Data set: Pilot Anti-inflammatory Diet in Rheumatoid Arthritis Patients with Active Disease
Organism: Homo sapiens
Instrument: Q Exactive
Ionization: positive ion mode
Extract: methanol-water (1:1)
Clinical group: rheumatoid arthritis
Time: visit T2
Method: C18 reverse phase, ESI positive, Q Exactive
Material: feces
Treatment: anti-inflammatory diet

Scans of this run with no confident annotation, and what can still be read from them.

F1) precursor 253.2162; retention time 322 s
55.055 14 C4H7+
57.071 34 C4H9+
67.055 29 C5H7+
69.071 30 C5H9+
71.086 6 C5H11+
79.055 22 C6H7+
81.071 60 C6H9+
83.086 21 C6H11+
85.065 10 C5H9O+
85.102 100 C6H13+
91.055 14 C7H7+
93.070 10 C7H9+
95.086 52 C7H11+
97.065 6 C6H9O+
97.102 20 C7H13+
99.081 5 C6H11O+
105.070 10 C8H9+
107.086 39 C8H11+
109.102 28 C8H13+
111.117 8 C8H15+
113.096 93 C7H13O+
119.086 15 C9H11+
121.102 14 C9H13+
123.117 19 C9H15+
125.097 5 C8H13O+
133.101 25 C10H13+
135.117 11 C10H15+
137.132 6 C10H17+
141.127 7 C9H17O+
147.117 11
151.112 5 C10H15O+
151.148 7 C11H19+
161.133 11
217.195 21 C16H25+
235.205 12 C16H27O+
253.217 26 C16H29O2+ (precursor)
Identity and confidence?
Tentatively 10-keto palmitic acid, CCCCCCC(=O)CCCCCCCCC(=O)O (C16H30O3, [M+H-H2O]+).
Chance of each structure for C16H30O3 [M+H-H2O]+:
10-keto palmitic acid, CCCCCCC(=O)CCCCCCCCC(=O)O: 0.58
not listed: 0.42

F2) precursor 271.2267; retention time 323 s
55.055 7 C4H7+
67.055 15 C5H7+
69.071 22 C5H9+
79.055 7 C6H7+
81.071 67 C6H9+
83.086 15 C6H11+
85.102 7 C6H13+
93.070 28 C7H9+
95.086 91 C7H11+
97.102 11 C7H13+
105.070 32 C8H9+
107.086 62 C8H11+
109.102 95 C8H13+
113.096 7 C7H13O+
119.086 46 C9H11+
121.101 64 C9H13+
123.117 49 C9H15+
131.086 10 C10H11+
133.101 34 C10H13+
135.117 44 C10H15+
137.133 10 C10H17+
145.101 27 C11H13+
147.117 53 C11H15+
149.133 69 C11H17+
159.117 47
161.133 100
163.148 68
173.133 32 C13H17+
175.148 73 C13H19+
177.164 23 C13H21+
187.148 31 C14H19+
189.164 27 C14H21+
201.164 67 C15H21+
215.180 87
229.195 19
243.210 9
What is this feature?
The ion is C16H31O3+.

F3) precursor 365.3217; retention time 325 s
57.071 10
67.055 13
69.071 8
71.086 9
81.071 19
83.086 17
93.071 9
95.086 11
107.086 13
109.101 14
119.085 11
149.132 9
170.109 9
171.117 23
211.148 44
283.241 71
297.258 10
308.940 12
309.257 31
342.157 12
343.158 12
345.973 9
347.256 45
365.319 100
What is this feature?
Low-mass fragments fit 171.117 C13H15+, 119.085 C9H11+, 109.101 C8H13+, 107.086 C8H11+, 95.086 C7H11+, 93.071 C7H9+, 83.086 C6H11+, 81.071 C6H9+, 71.086 C5H11+, 69.071 C5H9+, 67.055 C5H7+.

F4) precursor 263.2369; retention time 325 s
57.071 8 C4H9+
67.055 27 C5H7+
69.070 8 C5H9+
71.086 6 C5H11+
79.055 6 C6H7+
81.071 43 C6H9+
83.086 10 C6H11+
85.065 5 C5H9O+
91.055 5 C7H7+
93.071 13 C7H9+
95.086 59 C7H11+
97.065 5 C6H9O+
97.102 4 C7H13+
99.081 4 C6H11O+
105.070 9 C8H9+
107.086 13 C8H11+
109.102 33 C8H13+
111.081 3 C7H11O+
119.086 11 C9H11+
121.101 19 C9H13+
123.117 20 C9H15+
133.101 19 C10H13+
135.117 14 C10H15+
137.133 9 C10H17+
147.117 13 C11H15+
149.133 13 C11H17+
151.148 5 C11H19+
161.133 11 C12H17+
163.148 15 C12H19+
165.164 5 C12H21+
175.148 10 C13H19+
189.164 8 C14H21+
203.180 4 C15H23+
219.210 4
245.227 46 C18H29+
263.237 100 C18H31O+ (precursor)
What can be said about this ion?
The ion is C18H31O+. Likely class: Fatty Acyls.

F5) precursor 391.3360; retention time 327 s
69.071 6 C5H9+
81.070 9 C6H9+
93.070 5 C7H9+
95.086 20 C7H11+
107.086 9 C8H11+
109.102 15 C8H13+
119.086 6 C9H11+
121.102 11 C9H13+
123.117 6 C9H15+
133.101 16 C10H13+
135.117 12 C10H15+
137.133 6 C10H17+
145.101 16 C11H13+
147.117 8 C11H15+
149.024 14
149.132 14 C11H17+
157.101 6 C12H13+
159.117 18 C12H15+
163.148 20 C12H19+
173.133 8 C13H17+
175.149 7 C13H19+
177.164 10 C13H21+
187.148 58 C14H19+
189.164 8 C14H21+
191.180 10 C14H23+
199.149 6 C15H19+
201.164 48 C15H21+
213.164 16 C16H21+
215.179 8 C16H23+
217.195 6 C16H25+
227.179 7 C17H23+
239.179 9 C18H23+
241.195 22 C18H25+
253.196 9 C19H25+
267.211 12 C20H27+
391.336 100 C29H43+ (precursor)
Best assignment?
Ion formula probably C29H43+.

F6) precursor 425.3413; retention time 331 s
55.055 3
57.071 2
67.055 2
69.071 13 C5H9+
81.071 16 C6H9+
83.086 6 C6H11+
93.070 3
95.086 19 C7H11+
97.102 5 C7H13+
107.086 3
109.102 16 C8H13+
111.117 3
119.086 3
121.102 6 C9H13+
123.117 8 C9H15+
135.117 8 C10H15+
137.096 2
137.133 8 C10H17+
149.096 4 C10H13O+
149.133 3
163.112 2
165.091 100 C10H13O2+
175.076 3
177.091 4 C11H13O2+
177.164 3
179.107 3
189.091 3
189.164 5 C14H21+
191.107 7 C12H15O2+
203.106 6
203.179 3
205.123 13 C13H17O2+
217.122 6 C14H17O2+
219.138 3
231.138 3
425.343 16 C29H45O2+ (precursor)
Identity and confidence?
Tentatively alpha-Tocotrienol, CC(C)=CCCC(C)=CCCC(C)=CCCC1(C)CCc2c(C)c(O)c(C)c(C)c2O1 (C29H44O2, [M+H]+).
Chance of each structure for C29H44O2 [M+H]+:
alpha-Tocotrienol, CC(C)=CCCC(C)=CCCC(C)=CCCC1(C)CCc2c(C)c(O)c(C)c(C)c2O1: 0.67
C=CC(=C(C)CCC=C(C)CCCC(C)C)C1(C)CCc2c(C)c(O)c(C)c(C)c2O1: 0.03
not listed: 0.30

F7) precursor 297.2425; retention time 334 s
55.055 10 C4H7+
57.071 7 C4H9+
67.055 43 C5H7+
69.071 29 C5H9+
71.086 13 C5H11+
79.055 14 C6H7+
81.070 78 C6H9+
83.086 15 C6H11+
91.055 9 C7H7+
93.070 31 C7H9+
95.086 72 C7H11+
97.065 12 C6H9O+
97.102 17 C7H13+
97.992 7
99.081 11 C6H11O+
107.086 22 C8H11+
109.102 44 C8H13+
119.086 8 C9H11+
121.101 50 C9H13+
123.117 32 C9H15+
133.102 16 C10H13+
135.117 19 C10H15+
137.133 11 C10H17+
139.112 26 C9H15O+
145.101 7 C11H13+
147.117 12 C11H15+
149.133 13 C11H17+
159.117 7 C12H15+
161.133 7 C12H17+
163.148 7 C12H19+
173.133 12
225.158 11
243.210 15 C18H27+
247.153 7
261.221 41 C18H29O+
279.231 100
Annotation?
The ion is C18H33O3+.

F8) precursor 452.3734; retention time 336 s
72.045 3
86.097 8
118.050 12
128.107 55
146.118 13
174.113 100 C8H16NO3+
452.374 5 C27H50NO4+ (precursor)
What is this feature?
The ion is C27H50NO4+. A better scan would help confirm this.

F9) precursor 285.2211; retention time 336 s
81.071 7 C6H9+
93.070 4 C7H9+
95.086 8 C7H11+
105.071 5 C8H9+
107.086 6 C8H11+
109.102 6 C8H13+
119.086 6 C9H11+
121.101 7 C9H13+
123.080 4 C8H11O+
123.117 5 C9H15+
133.102 6 C10H13+
135.117 4 C10H15+
145.101 6 C11H13+
147.117 6 C11H15+
149.133 5 C11H17+
157.102 3 C12H13+
159.117 9 C12H15+
161.133 8 C12H17+
163.148 5 C12H19+
171.117 4 C13H15+
173.132 9 C13H17+
175.112 4 C12H15O+
175.147 7
185.133 5 C14H17+
187.148 5 C14H19+
189.127 3 C13H17O+
197.133 7 C15H17+
199.148 3 C15H19+
201.164 5 C15H21+
211.149 5 C16H19+
213.165 3 C16H21+
225.164 4 C17H21+
227.180 6 C17H23+
257.227 10 C19H29+
267.211 24 C20H27+
285.222 100 C20H29O+ (precursor)
Which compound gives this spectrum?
Tentatively the lipid FA 20:5 (C20H30O2, [M+H-H2O]+).

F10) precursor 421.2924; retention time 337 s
69.071 4 C5H9+
81.070 9 C6H9+
93.070 5 C7H9+
95.086 14 C7H11+
107.086 9 C8H11+
109.101 10 C8H13+
119.086 8 C9H11+
121.101 9 C9H13+
123.117 5 C9H15+
133.102 5 C10H13+
135.117 6 C10H15+
145.102 4 C11H13+
147.117 5 C11H15+
149.133 6 C11H17+
159.117 8 C12H15+
161.133 7 C12H17+
163.148 8 C12H19+
165.092 3 C10H13O2+
171.117 5 C13H15+
173.133 6 C13H17+
175.148 6 C13H19+
177.164 6 C13H21+
187.148 6 C14H19+
189.165 6 C14H21+
199.148 4 C15H19+
201.163 9 C15H21+
213.163 7 C16H21+
215.179 6 C16H23+
225.165 4 C17H21+
227.180 5 C17H23+
267.210 4 C20H27+
269.227 4 C20H29+
361.272 8 C21H38NaO3+
403.054 6
403.335 7
421.291 100 C23H42NaO5+ (precursor)
Annotation?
Ion formula probably C23H42NaO5+.

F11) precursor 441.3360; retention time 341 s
69.070 6 C5H9+
81.070 18 C6H9+
93.070 9 C7H9+
95.086 18 C7H11+
97.102 5 C7H13+
105.070 6 C8H9+
107.086 12 C8H11+
109.101 19 C8H13+
111.118 5 C8H15+
119.086 12 C9H11+
121.102 10 C9H13+
123.117 11 C9H15+
133.102 10 C10H13+
135.117 11 C10H15+
137.133 5 C10H17+
147.117 8 C11H15+
149.007 4
149.133 5 C11H17+
152.009 5
159.118 6 C12H15+
161.133 12 C12H17+
163.149 11 C12H19+
165.091 100 C10H13O2+
175.148 10 C13H19+
177.091 6 C11H13O2+
177.163 5 C13H21+
189.091 9 C12H13O2+
191.107 8 C12H15O2+
199.150 6 C15H19+
201.164 6 C15H21+
203.106 7 C13H15O2+
203.181 6 C15H23+
205.123 20 C13H17O2+
267.174 5 C19H23O+
423.321 7
441.335 33 C29H45O3+ (precursor)
What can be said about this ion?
[M+H]+ of C29H44O3; a weak lead is 13'-hydroxy-alpha-tocotrienol, CC(=CCCC(C)=CCCC(C)=CCCC1(C)CCc2c(C)c(O)c(C)c(C)c2O1)CO or something close to it.
Chance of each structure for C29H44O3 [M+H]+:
13'-hydroxy-alpha-tocotrienol, CC(=CCCC(C)=CCCC(C)=CCCC1(C)CCc2c(C)c(O)c(C)c(C)c2O1)CO: 0.34
Vatiquinone, CC(C)=CCCC(C)=CCCC(C)=CCCC(C)(O)CCC1=C(C)C(=O)C(C)=C(C)C1=O: 0.06
not listed: 0.60

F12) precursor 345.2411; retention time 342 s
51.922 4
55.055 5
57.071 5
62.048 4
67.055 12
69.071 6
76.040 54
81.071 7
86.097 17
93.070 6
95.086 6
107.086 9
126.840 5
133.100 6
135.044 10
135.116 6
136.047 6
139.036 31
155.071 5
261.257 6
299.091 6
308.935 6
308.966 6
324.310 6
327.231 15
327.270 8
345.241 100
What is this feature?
Neutral losses: H2O to 327.231. Low-mass fragments fit 107.086 C8H11+, 95.086 C7H11+, 93.070 C7H9+, 86.097 C5H12N+, 76.040 C2H6NO2+, 69.071 C5H9+, 67.055 C5H7+, 57.071 C4H9+. Commonly read as 86.097 (leucine or isoleucine immonium), though other structures fit.

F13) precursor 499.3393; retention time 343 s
62.933 27
71.086 31 C5H11+
89.060 100 C4H9O2+
133.086 60 C6H13O3+
180.855 36
332.254 37
342.813 44
469.368 45
Which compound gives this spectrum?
Ion formula probably C24H52O8P+.

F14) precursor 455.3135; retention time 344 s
57.071 5 C4H9+
80.948 55
81.070 4 C6H9+
83.050 4 C5H7O+
85.102 3 C6H13+
89.060 15
93.070 4 C7H9+
95.086 13 C7H11+
105.070 4 C8H9+
107.086 5 C8H11+
109.102 13 C8H13+
111.081 12 C7H11O+
119.086 10 C9H11+
121.101 10 C9H13+
133.086 6
133.102 7 C10H13+
145.101 5 C11H13+
147.117 6 C11H15+
149.133 6 C11H17+
159.117 8 C12H15+
161.133 11 C12H17+
163.148 8 C12H19+
173.132 8
175.148 4 C13H19+
177.164 4 C13H21+
187.149 5 C14H19+
189.164 15 C14H21+
197.130 3
201.163 5
203.180 11 C15H23+
205.159 5 C14H21O+
229.195 6 C17H25+
362.975 4
409.347 7
437.341 13
455.314 100 C27H44NaO4+ (precursor)
Annotation?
Ion formula probably C27H44NaO4+.

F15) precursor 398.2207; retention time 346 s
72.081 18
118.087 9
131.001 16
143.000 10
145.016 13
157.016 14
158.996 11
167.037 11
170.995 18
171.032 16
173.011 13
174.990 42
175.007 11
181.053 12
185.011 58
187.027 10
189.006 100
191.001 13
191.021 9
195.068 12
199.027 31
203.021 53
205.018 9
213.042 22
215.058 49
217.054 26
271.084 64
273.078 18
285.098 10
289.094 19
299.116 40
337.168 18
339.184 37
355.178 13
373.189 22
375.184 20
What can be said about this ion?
Low-mass fragments fit 118.087 C5H12NO2+, 72.081 C4H10N+.

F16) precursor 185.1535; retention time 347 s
55.055 37 C4H7+
57.034 6 C3H5O+
57.071 25 C4H9+
59.050 4
67.055 13 C5H7+
69.071 97 C5H9+
71.050 10 C4H7O+
71.086 16 C5H11+
73.066 3
79.055 7 C6H7+
81.071 29 C6H9+
83.050 6 C5H7O+
83.086 95 C6H11+
85.065 7 C5H9O+
85.102 5 C6H13+
93.070 41 C7H9+
95.086 21 C7H11+
97.065 30 C6H9O+
97.102 25 C7H13+
99.081 3
101.060 4
101.097 2
107.086 40 C8H11+
109.102 20 C8H13+
111.081 24 C7H11O+
113.096 3
115.076 5 C6H11O2+
121.101 26 C9H13+
123.117 8 C9H15+
125.096 9 C8H13O+
125.133 7 C9H17+
129.091 3
149.133 100 C11H17+
167.143 35 C11H19O+
185.154 2 C11H21O2+ (precursor)
Best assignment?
[M+H]+ of C11H20O2; probably delta-Undecalactone, CCCCCCC1CCCC(=O)O1 or a near isomer.
Chance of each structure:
delta-Undecalactone, CCCCCCC1CCCC(=O)O1 as [M+H]+: 0.18
11-hydroxyundecanoic acid, O=C(O)CCCCCCCCCCO as [M+H-H2O]+: 0.06
CCCCCCC1(C)CCC(=O)O1 as [M+H]+: 0.04
not listed: 0.72
